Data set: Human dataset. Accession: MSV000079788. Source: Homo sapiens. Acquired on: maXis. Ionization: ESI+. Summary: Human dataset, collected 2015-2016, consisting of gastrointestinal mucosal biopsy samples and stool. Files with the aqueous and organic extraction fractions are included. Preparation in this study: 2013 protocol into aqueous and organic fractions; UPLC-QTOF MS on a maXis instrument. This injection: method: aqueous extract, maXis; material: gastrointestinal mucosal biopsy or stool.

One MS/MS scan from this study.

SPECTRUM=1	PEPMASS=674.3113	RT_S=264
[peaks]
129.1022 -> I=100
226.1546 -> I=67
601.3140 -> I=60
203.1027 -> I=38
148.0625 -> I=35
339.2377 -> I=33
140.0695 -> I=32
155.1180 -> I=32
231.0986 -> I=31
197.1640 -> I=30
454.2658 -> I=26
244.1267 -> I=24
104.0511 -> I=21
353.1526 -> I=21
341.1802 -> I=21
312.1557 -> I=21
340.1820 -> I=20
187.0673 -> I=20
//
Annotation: Small ions: 155.1180 C8H15N2O+, 129.1022 C6H13N2O+.
